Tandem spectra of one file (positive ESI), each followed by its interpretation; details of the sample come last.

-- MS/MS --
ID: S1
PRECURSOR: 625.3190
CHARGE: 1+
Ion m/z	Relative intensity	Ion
625.3194	999	precursor
437.2145	236	C21H34NaO8+
211.0941	176	C9H16NaO4+
227.1271	100
125.0960	68	C8H13O+
97.1015	48	C7H13+
107.0860	40	C8H11+
133.1014	31
105.0704	26	C8H9+
145.1004	26
95.0860	24	C7H11+
189.1123	22	C9H17O4+
83.0495	22	C5H7O+
109.1017	21	C8H13+
153.0907	21	C9H13O2+
173.1325	20	C13H17+
171.1166	20	C13H15+
147.1167	20	C11H15+
Call: Best ion formula, uncertain: C30H50NaO12+. RT 9.6 min.

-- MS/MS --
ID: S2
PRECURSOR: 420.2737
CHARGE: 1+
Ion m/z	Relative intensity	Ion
233.1535	999	C15H21O2+
385.2388	626	C24H33O4+ loss of H2O + NH3
357.2427	504	C23H33O3+ loss of CH5NO2
403.2545	168
367.2275	153	C24H31O3+ loss of 2 H2O + NH3
339.2303	150
175.1117	145	C12H15O+
95.0859	116	C7H11+
107.0860	113	C8H11+
215.1437	104	C15H19O+
119.0856	101	C9H11+
109.1013	91	C8H13+
385.1982	87
121.1010	83
81.0705	83	C6H9+
403.2089	77
379.1877	76
139.0759	69	C8H11O2+
Call: Best ion formula, uncertain: C24H38NO5+. Another ion of the same compound would help confirm this. RT 9.6 min.

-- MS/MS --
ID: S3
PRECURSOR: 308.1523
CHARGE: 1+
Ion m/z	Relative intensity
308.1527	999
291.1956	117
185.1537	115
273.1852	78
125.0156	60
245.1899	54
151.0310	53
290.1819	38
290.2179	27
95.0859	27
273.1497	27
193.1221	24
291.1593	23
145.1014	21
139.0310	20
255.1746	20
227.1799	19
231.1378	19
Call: Low-mass fragments fit 95.0859 C7H11+. No formula scored well. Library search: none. RT 9.6 min.

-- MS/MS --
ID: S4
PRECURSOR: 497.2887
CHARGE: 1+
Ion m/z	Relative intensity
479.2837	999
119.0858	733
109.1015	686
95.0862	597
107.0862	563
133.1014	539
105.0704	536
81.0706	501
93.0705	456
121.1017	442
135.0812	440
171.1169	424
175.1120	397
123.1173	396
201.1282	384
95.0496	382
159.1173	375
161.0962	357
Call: Low-mass fragments fit 171.1169 C13H15+, 123.1173 C9H15+, 119.0858 C9H11+, 109.1015 C8H13+, 107.0862 C8H11+, 105.0704 C8H9+, 95.0862 C7H11+, 95.0496 C6H7O+, 93.0705 C7H9+, 81.0706 C6H9+. No formula scored well. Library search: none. RT 9.7 min.

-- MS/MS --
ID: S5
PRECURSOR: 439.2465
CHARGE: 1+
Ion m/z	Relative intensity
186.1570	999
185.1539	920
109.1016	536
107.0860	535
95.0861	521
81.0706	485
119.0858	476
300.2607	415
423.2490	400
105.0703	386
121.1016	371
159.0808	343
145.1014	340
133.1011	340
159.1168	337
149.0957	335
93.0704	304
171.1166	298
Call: Low-mass fragments fit 119.0858 C9H11+, 109.1016 C8H13+, 107.0860 C8H11+, 105.0703 C8H9+, 95.0861 C7H11+, 93.0704 C7H9+. No formula scored well. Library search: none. RT 9.7 min.

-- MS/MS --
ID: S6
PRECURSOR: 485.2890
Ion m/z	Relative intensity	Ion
185.1536	999	C11H21O2+
485.2887	889	precursor
186.1570	837
133.1013	300
121.1015	279
95.0861	269	C7H11+
107.0859	260	C8H11+
119.0859	204	C9H11+
467.2768	197
109.1015	196	C8H13+
173.1328	195	C13H17+
159.1165	194
81.0704	189	C6H9+
147.1165	186	C11H15+
145.1012	179
123.1167	174	C9H15+
105.0702	165	C8H9+
161.1328	159	C12H17+
Call: Best ion formula, uncertain: C29H41O6+. RT 9.7 min.

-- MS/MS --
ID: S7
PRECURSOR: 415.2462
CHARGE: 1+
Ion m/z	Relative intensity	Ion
117.0913	999	C6H13O2+
119.0858	947	C9H11+
415.2498	297	precursor
89.0603	185
135.0805	98
397.2377	98	C25H33O4+ loss of H2O
107.0860	97	C8H11+
121.1014	80
199.0726	71
145.1010	65
109.1015	62	C8H13+
81.0704	61	C6H9+
91.0548	60	C7H7+
95.0860	59	C7H11+
133.1013	59
93.0705	52	C7H9+
159.1169	50
105.0704	49	C8H9+
Call: Best ion formula, uncertain: C25H35O5+. This scan alone may not settle the call. RT 9.8 min.

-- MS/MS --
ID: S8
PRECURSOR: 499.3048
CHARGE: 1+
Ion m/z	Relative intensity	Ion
499.3036	999	precursor
481.3052	272
95.0858	235	C7H11+
119.0860	233	C9H11+
107.0858	222	C8H11+
121.1013	218
133.1016	203
145.1012	189
101.0600	184	C5H9O2+
109.1016	177	C8H13+
81.0706	177	C6H9+
233.1541	175	C15H21O2+
105.0704	168	C8H9+
159.1169	154
93.0705	150	C7H9+
157.1015	150	C12H13+
135.0808	141
187.1485	134	C14H19+
Call: Best ion formula, uncertain: C30H43O6+. RT 9.8 min.

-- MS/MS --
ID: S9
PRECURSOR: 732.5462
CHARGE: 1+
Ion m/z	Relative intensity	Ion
117.0913	999	C6H13O2+
175.1330	447	C9H19O3+
184.0737	278	C9H12O4+•
233.1741	226
115.0757	212	C6H11O2+
99.0809	86	C6H11O+
171.1379	84	C10H19O2+
87.0447	84	C4H7O2+
93.0704	70	C7H9+
119.0859	52	C9H11+
101.0967	51	C6H13O+
107.0857	51	C8H11+
109.1015	48	C8H13+
97.0651	47	C6H9O+
83.0497	43	C5H7O+
81.0707	42	C6H9+
86.0968	41
Call: [M+NH4]+ of C36H74O13; best candidate, uncertain: PPG (12), CC(O)COC(C)COC(C)COC(C)COC(C)COC(C)COC(C)COC(C)COC(C)COC(C)COC(C)COC(C)CO. Likely class: Organooxygen compounds. RT 9.8 min.
Possible structures for C36H74O13 [M+NH4]+ (probability): PPG (12), CC(O)COC(C)COC(C)COC(C)COC(C)COC(C)COC(C)COC(C)COC(C)COC(C)COC(C)COC(C)CO 0.66 | OCCCOCCCOCCCOCCCOCCCOCCCOCCCOCCCOCCCOCCCOCCCOCCCO 0.05 | none of these 0.29

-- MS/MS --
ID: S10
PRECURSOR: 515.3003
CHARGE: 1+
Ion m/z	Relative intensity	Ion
515.3002	999	precursor
434.2776	438
95.0860	349	C7H11+
497.2908	326	C30H41O6+ loss of H2O
145.1008	311
121.1014	301
133.1016	277
109.1016	270	C8H13+
119.0859	263	C9H11+
107.0859	262	C8H11+
159.1169	253
135.0806	236
81.0704	221	C6H9+
93.0704	215	C7H9+
157.1012	214	C12H13+
161.0958	213	C11H13O+
123.1174	192	C9H15+
105.0703	185	C8H9+
Call: Ion formula C30H43O7+; adduct and structure open. RT 9.8 min.

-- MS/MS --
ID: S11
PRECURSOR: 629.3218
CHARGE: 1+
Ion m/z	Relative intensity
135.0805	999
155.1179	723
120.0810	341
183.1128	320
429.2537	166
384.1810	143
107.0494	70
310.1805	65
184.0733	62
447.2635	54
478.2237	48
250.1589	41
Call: Low-mass fragments fit 155.1179 C8H15N2O+, 120.0810 C8H10N+, 107.0494 C7H7O+. Candidate ion formulas, none certain: C37H45N2O7+, score 0.27. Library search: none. RT 9.9 min.

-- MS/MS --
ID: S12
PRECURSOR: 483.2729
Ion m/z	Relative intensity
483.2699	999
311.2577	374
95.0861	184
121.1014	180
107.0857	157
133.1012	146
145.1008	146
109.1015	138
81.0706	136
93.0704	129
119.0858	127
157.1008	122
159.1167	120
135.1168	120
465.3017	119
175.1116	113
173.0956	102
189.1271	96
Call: Low-mass fragments fit 135.1168 C10H15+, 119.0858 C9H11+, 109.1015 C8H13+, 107.0857 C8H11+, 95.0861 C7H11+, 93.0704 C7H9+, 81.0706 C6H9+. No formula scored well. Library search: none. RT 9.9 min.

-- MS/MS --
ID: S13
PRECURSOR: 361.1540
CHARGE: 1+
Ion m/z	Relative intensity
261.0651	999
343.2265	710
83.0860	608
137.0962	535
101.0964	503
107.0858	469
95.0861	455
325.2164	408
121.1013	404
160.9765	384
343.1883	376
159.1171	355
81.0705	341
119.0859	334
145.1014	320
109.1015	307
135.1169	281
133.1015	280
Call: Low-mass fragments fit 137.0962 C9H13O+, 135.1169 C10H15+, 119.0859 C9H11+, 109.1015 C8H13+, 107.0858 C8H11+, 101.0964 C6H13O+, 95.0861 C7H11+, 83.0860 C6H11+, 81.0705 C6H9+. No formula scored well. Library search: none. RT 9.9 min.

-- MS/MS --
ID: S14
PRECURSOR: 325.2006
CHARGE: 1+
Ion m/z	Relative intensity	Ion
209.1172	999	C12H17O3+
237.1120	922	C13H17O4+ loss of C5H12O
269.1382	188	C14H21O5+ loss of C4H8
153.0546	89	C8H9O3+
293.1746	72	C17H25O4+ loss of CH4O
191.1066	61	C12H15O2+
181.0495	55	C9H9O4+
111.0443	52	C6H7O2+
Call: Ion C18H29O5+, likely [M+H]+ of C18H28O5; structure open. RT 10.0 min.

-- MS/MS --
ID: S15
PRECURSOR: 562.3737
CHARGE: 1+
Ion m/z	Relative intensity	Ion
104.1074	999	C5H14NO+
562.3761	584	precursor
132.1021	195	C6H14NO2+
178.1078	49	C7H16NO4+
86.0969	46	C5H12N+
Call: [M+H]+ of C32H51NO7; a weak lead is LDGCC 22:6, CCC=CCC=CCC=CCC=CCC=CCC=CCCC(=O)OCC(O)COC(OCC[N+](C)(C)C)C(=O)[O-] or something close to it. RT 10.0 min.
Possible structures for C32H51NO7 [M+H]+ (probability): LDGCC 22:6, CCC=CCC=CCC=CCC=CCC=CCC=CCCC(=O)OCC(O)COC(OCC[N+](C)(C)C)C(=O)[O-] 0.65 | CCC=CCC=CCC=CCC=CCC=CCC=CCCC(=O)OC(CO)COC(OCC[N+](C)(C)C)C(=O)[O-] (in silico) 0.03 | none of these 0.32

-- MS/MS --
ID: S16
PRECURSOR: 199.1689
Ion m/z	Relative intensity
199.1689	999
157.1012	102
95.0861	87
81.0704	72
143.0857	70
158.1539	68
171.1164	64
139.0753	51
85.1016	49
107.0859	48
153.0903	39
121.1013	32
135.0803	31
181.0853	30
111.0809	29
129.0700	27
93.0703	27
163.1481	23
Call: Ion C12H23O2+, likely [M+H]+ of C12H22O2; structure open. RT 10.0 min.

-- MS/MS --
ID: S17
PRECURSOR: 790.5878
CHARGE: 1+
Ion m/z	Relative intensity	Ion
117.0912	999	C6H13O2+
175.1329	407	C9H19O3+
115.0756	189	C6H11O2+
233.1744	169	C12H25O4+
184.0734	121	C9H12O4+•
99.0809	61	C6H11O+
97.0652	50	C6H9O+
109.1016	44	C8H13+
93.0703	41	C7H9+
Call: Likely CC(O)COC(C)COC(C)COC(C)COC(C)COC(C)COC(C)COC(C)COC(C)COC(C)COC(C)COC(C)COC(C)CO (C39H80O14, [M+NH4]+). Likely class: Organooxygen compounds. RT 10.1 min.
Possible structures for C39H80O14 [M+NH4]+ (probability): CC(O)COC(C)COC(C)COC(C)COC(C)COC(C)COC(C)COC(C)COC(C)COC(C)COC(C)COC(C)COC(C)CO 0.74 | none of these 0.26

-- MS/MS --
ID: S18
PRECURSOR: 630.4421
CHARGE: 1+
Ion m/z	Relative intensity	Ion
199.1693	999	C12H23O2+
103.0394	306	C4H7O3+
105.0703	173	C8H9+
89.0603	135	C4H9O2+
405.2212	95
133.0861	73
491.2440	54
135.0806	43
Call: [M+NH4]+ of C30H60O12; a weak lead is CCCCCCCCCC(=O)OCCOCCOCCOCCOCCOCCOCCOCCOCCOCCO or something close to it. RT 10.2 min.
Possible structures for C30H60O12 [M+NH4]+ (probability): CCCCCCCCCC(=O)OCCOCCOCCOCCOCCOCCOCCOCCOCCOCCO 0.42 | none of these 0.58

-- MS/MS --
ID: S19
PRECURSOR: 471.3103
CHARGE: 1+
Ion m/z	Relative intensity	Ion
121.1014	999
95.0860	983	C7H11+
109.1016	960	C8H13+
107.0858	958	C8H11+
119.0858	878	C9H11+
133.1013	845
187.1481	757	C14H19+
93.0704	739	C7H9+
453.3007	718	C29H41O4+ loss of H2O
81.0705	702	C6H9+
123.1172	689	C9H15+
159.1165	641
135.1170	599	C10H15+
161.1325	594	C12H17+
105.0705	574	C8H9+
147.1168	559	C11H15+
145.1010	556
149.0961	537	C10H13O+
Call: Best ion formula, uncertain: C29H43O5+. The call may need more than this one scan. RT 10.2 min.

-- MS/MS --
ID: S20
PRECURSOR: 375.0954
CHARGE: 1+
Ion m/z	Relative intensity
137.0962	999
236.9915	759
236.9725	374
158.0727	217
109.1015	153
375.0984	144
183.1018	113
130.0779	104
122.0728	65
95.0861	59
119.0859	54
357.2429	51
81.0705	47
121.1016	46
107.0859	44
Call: Low-mass fragments fit 137.0962 C9H13O+, 119.0859 C9H11+, 109.1015 C8H13+, 95.0861 C7H11+. No formula scored well. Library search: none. RT 10.2 min.

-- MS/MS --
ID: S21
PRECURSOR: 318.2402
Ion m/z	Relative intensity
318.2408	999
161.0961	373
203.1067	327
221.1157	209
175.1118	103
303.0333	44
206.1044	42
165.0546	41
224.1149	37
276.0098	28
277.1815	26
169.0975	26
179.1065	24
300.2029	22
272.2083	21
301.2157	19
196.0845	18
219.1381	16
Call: Best ion formula, uncertain: C18H33NNaO2+. Another ion of the same compound would help confirm this. RT 10.3 min.

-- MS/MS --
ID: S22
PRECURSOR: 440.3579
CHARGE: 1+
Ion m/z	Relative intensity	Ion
89.0603	999	C4H9O2+
133.0861	565
399.0759	480
283.1752	246	C12H27O7+
177.1123	180	C8H17O4+
85.1018	169	C6H13+
423.3318	154	C22H47O7+ loss of NH3
229.2162	46	C14H29O2+
399.2560	42
Call: [M+NH4]+ of C22H46O7; a weak lead is CCCCCCCCCCOCCOCCOCCOCCOCCOCCO or something close to it. Likely class: Organooxygen compounds. RT 10.3 min.
Possible structures for C22H46O7 [M+NH4]+ (probability): CCCCCCCCCCOCCOCCOCCOCCOCCOCCO 0.51 | none of these 0.49

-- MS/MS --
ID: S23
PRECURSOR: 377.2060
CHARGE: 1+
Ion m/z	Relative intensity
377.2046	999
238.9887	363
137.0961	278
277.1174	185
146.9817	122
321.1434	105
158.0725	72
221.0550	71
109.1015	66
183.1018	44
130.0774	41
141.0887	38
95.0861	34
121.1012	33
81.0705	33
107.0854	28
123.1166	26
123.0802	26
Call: Precursor loses C4H8 to 321.1434. Low-mass fragments fit 137.0961 C9H13O+, 123.1166 C9H15+, 109.1015 C8H13+, 107.0854 C8H11+, 95.0861 C7H11+, 81.0705 C6H9+. No formula scored well. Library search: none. RT 10.3 min.

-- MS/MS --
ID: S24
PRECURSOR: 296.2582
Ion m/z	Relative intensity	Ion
223.1229	999
279.2316	478	C18H31O2+ loss of NH3
222.1205	441
81.0705	357	C6H9+
95.0860	319	C7H11+
205.1126	318
121.1013	312
135.1169	270	C10H15+
162.0995	230
153.1273	221	C10H17O+
233.2263	205	C17H29+ loss of CH5NO2
261.2209	200
107.0859	195	C8H11+
93.0703	193	C7H9+
83.0861	189	C6H11+
204.1101	186
141.1272	185	C9H17O+
163.1018	184
Call: Best ion formula, uncertain: C18H34NO2+. RT 10.3 min.

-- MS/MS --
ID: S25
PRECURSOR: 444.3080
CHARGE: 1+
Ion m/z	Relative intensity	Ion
199.0730	999	C6H16O5P+
299.1617	778	C12H28O6P+
399.2507	369	C18H40O7P+ loss of C2H7N
89.0602	248	C4H9O2+
101.0965	220	C6H13O+
83.0861	184	C6H11+
143.0105	128	C2H8O5P+
98.9846	119	H4O4P+
145.1223	67	C8H17O2+
90.0636	56
125.0001	48	C2H6O4P+
Call: Ion C20H47NO7P+, likely [M+NH4]+ of C20H43O7P; structure open. RT 10.3 min.
Possible structures for C20H43O7P [M+NH4]+ (probability): CCCCCCOCCOP(=O)(OCCOCCCC)OCCOCCCC (in silico) 0.10 | none of these 0.90

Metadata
Source given for the study: environmental samples
Instrument: Q Exactive
Study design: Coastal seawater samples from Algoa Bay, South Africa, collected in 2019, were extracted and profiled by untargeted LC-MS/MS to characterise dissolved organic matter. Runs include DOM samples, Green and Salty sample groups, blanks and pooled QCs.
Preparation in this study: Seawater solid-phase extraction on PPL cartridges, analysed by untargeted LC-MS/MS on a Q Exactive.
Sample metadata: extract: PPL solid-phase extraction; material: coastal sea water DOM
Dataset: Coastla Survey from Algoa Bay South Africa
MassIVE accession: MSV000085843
